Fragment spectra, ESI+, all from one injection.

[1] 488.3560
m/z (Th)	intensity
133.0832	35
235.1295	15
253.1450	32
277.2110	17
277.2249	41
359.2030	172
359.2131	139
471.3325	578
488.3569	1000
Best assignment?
Tentative composition C26H50NO7+. (p = 0.58). It comes off at 403 s.
Candidates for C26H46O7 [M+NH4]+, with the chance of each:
  CC(C)(C)CC(C)(C)c1ccc(OCCOCCOCCOCCOCCOCCO)cc1 37%
  something else 63%
Annotated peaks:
  488.3569: C26H50NO7+ precursor
  471.3325: C26H47O7+ loss of NH3
  253.1450: C14H21O4+

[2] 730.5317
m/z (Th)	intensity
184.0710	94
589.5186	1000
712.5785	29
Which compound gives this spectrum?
Tentative composition C40H77NO8P+. Likely class: Glycerophospholipids. This scan alone may not settle the call. (p = 0.88). It comes off at 404 s.
Annotated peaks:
  589.5186: C38H69O4+ loss of C2H8NO4P

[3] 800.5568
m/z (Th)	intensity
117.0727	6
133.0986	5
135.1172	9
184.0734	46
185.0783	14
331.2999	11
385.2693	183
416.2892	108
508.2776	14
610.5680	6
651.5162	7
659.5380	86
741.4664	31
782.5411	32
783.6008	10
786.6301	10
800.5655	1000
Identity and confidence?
Neutral losses: C2H8NO4P to 659.5380. Small ions: 135.1172 C10H15+. It comes off at 407 s.

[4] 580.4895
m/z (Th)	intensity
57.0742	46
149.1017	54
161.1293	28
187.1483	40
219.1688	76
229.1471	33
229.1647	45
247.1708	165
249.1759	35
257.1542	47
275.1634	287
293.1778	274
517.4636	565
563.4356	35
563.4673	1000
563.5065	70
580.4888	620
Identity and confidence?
C35H66NO5+; most likely C35H62O5 as [M+NH4]+. No structure assigned. (p = 0.86). It comes off at 409 s.
Annotated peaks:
  580.4888: C35H66NO5+ precursor
  563.4673: C35H63O5+ loss of NH3
  517.4636: C34H61O3+ loss of CH5NO2
  275.1634: C17H23O3+
  257.1542: C17H21O2+
  247.1708: C16H23O2+
  187.1483: C14H19+

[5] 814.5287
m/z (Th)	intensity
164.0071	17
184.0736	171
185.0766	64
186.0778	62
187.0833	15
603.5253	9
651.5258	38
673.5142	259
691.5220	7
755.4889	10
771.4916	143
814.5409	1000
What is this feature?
Tentative composition C45H78NNaO8P+. Likely class: Glycerophospholipids. (p = 0.78). It comes off at 412 s.
Annotated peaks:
  814.5409: C45H78NNaO8P+ precursor
  771.4916: C43H73NaO8P+ loss of C2H5N

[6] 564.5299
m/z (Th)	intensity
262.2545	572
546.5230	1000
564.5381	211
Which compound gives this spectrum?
Tentative composition C36H70NO3+. This scan alone may not settle the call. (p = 0.71). It comes off at 419 s.
Annotated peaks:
  564.5381: C36H70NO3+ precursor
  546.5230: C36H68NO2+ loss of H2O
  262.2545: C18H32N+

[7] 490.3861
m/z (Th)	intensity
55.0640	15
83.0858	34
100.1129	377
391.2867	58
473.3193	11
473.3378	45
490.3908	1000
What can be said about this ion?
C30H52NO4+; most likely C30H51NO4 as [M+H]+. No structure assigned. (p = 0.86). It comes off at 424 s.
Annotated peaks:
  490.3908: C30H52NO4+ precursor
  100.1129: C6H14N+
  83.0858: C6H11+

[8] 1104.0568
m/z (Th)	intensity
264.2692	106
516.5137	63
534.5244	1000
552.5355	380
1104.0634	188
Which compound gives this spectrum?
Tentative composition C70H139N2O6+. Some main peaks are unassigned, so the spectrum may be mixed. It comes off at 428 s.

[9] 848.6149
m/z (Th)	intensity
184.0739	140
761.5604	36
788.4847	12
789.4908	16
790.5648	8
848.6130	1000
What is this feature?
Tentative composition C49H87NO8P+. Likely class: Glycerophospholipids. (p = 0.82). It comes off at 430 s.
Annotated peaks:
  848.6130: C49H87NO8P+ precursor
  184.0739: C5H15NO4P+

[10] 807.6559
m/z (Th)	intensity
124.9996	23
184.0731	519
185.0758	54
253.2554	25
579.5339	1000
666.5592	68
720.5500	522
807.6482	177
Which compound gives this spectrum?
Tentative composition C44H92N2O8P+. (p = 0.83). It comes off at 438 s.
Annotated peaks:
  579.5339: C37H71O4+
  184.0731: C5H15NO4P+

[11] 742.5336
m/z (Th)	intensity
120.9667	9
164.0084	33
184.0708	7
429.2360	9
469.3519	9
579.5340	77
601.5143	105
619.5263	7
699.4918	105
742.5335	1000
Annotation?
Tentative composition C39H78NNaO8P+. Likely class: Glycerophospholipids. (p = 0.87). It comes off at 440 s.
Annotated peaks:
  742.5335: C39H78NNaO8P+ precursor
  699.4918: C37H73NaO8P+ loss of C2H5N
  619.5263: C37H72NaO5+ loss of C2H6NO3P
  601.5143: C37H70NaO4+ loss of C2H8NO4P
  429.2360: C20H39NaO6P+
  164.0084: C2H8NNaO4P+

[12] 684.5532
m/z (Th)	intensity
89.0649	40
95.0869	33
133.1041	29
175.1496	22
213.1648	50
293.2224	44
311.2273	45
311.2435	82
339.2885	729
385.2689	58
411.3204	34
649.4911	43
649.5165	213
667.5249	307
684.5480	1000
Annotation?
Neutral losses: H2O + NH3 to 649.5165. Tentative formulas, best first: C38H74N3O7+ 0.26. It comes off at 453 s.

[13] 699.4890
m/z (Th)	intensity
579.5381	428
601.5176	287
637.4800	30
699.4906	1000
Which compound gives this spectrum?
Tentative composition C37H73NaO8P+. This scan alone may not settle the call. It comes off at 453 s.

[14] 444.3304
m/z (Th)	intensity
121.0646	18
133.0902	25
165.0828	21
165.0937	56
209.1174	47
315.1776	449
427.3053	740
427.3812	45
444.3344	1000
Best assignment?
[M+NH4]+ of C24H42O6; best candidate, uncertain: CC(C)(C)CC(C)(C)c1ccc(OCCOCCOCCOCCOCCO)cc1. Likely class: Benzene and substituted derivatives. This scan alone may not settle the call. (p = 0.70). It comes off at 455 s.
Candidates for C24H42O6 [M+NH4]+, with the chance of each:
  CC(C)(C)CC(C)(C)c1ccc(OCCOCCOCCOCCOCCO)cc1 70%
  CCCCCC(C)(C)c1ccc(OCCOCCOCCOCCOCCO)cc1 3%
  something else 27%
Annotated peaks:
  444.3344: C24H46NO6+ precursor
  427.3053: C24H43O6+ loss of NH3
  209.1174: C12H17O3+

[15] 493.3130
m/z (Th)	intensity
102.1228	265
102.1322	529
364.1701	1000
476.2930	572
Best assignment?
Tentative composition C26H46NaO7+. This ion alone may not settle the call. It comes off at 456 s.

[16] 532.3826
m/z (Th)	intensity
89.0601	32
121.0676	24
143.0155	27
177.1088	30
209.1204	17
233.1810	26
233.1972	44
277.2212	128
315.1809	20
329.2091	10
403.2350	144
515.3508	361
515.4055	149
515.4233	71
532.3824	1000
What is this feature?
Tentative composition C28H54NO8+. This scan alone may not settle the call. It comes off at 456 s.

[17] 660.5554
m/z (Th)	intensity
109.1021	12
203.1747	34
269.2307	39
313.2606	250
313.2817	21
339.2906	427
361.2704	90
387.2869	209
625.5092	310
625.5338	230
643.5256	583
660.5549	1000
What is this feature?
Composition C41H74NO5+; not identified further. This scan alone may not settle the call. It comes off at 458 s.

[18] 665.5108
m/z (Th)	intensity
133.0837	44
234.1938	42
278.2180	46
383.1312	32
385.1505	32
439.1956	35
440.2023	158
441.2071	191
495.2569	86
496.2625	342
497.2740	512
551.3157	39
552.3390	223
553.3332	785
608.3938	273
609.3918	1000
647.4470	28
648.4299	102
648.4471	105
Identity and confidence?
Composition C41H70NaO5+; not identified further. This ion alone may not settle the call. It comes off at 458 s.

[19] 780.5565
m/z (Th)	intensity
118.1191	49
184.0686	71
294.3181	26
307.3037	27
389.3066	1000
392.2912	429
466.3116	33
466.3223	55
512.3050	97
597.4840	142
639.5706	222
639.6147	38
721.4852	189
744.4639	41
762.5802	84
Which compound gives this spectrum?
C44H79NO8P+; most likely C44H78NO8P as [M+H]+. No structure assigned. (p = 0.79). It comes off at 461 s.
Annotated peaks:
  639.5706: C43H75O3+ loss of CH4NO5P
  597.4840: C32H70O7P+ loss of C12H9NO
  392.2912: C20H43NO4P+
  389.3066: C25H41O3+

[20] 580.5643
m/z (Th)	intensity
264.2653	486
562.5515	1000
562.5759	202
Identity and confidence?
Composition C37H74NO3+; not identified further. This scan alone may not settle the call. It comes off at 463 s.

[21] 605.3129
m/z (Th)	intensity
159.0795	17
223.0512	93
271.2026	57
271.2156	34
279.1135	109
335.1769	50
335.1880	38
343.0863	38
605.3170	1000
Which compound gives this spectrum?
Likely Bis (2,4-di-tert-butylphenyl) pentaerythritol diphosphite, CC(C)(C)c1ccc(OP2OCC3(CO2)COP(Oc2ccc(C(C)(C)C)cc2C(C)(C)C)OC3)c(C(C)(C)C)c1 (C33H50O6P2, [M+H]+). Likely class: Benzene and substituted derivatives. (p = 0.75). It comes off at 463 s.
Candidates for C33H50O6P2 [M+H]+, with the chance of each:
  Bis (2,4-di-tert-butylphenyl) pentaerythritol diphosphite, CC(C)(C)c1ccc(OP2OCC3(CO2)COP(Oc2ccc(C(C)(C)C)cc2C(C)(C)C)OC3)c(C(C)(C)C)c1 75%
  something else 25%
Annotated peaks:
  605.3170: C33H51O6P2+ precursor
  343.0863: C15H21O5P2+
  335.1769: C19H28O3P+
  223.0512: C11H12O3P+

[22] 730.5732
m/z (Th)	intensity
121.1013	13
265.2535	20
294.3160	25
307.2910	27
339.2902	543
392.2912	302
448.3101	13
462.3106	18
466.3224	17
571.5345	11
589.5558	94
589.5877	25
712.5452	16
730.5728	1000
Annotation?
Tentatively the lipid PE O-36:2 (C41H80NO7P, [M+H]+). (p = 0.54). It comes off at 464 s.
Annotated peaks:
  730.5728: C41H81NO7P+ precursor
  589.5558: C39H73O3+ loss of C2H8NO4P
  392.2912: C20H43NO4P+
  339.2902: C21H39O3+
  294.3160: C20H40N+

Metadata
Source: Rattus norvegicus
This injection: material: isolated skeletal muscle mitochondria (gastrocnemius); treatment: rest (no exercise); method: positive mode; strain: low capacity runner (LCR)
Data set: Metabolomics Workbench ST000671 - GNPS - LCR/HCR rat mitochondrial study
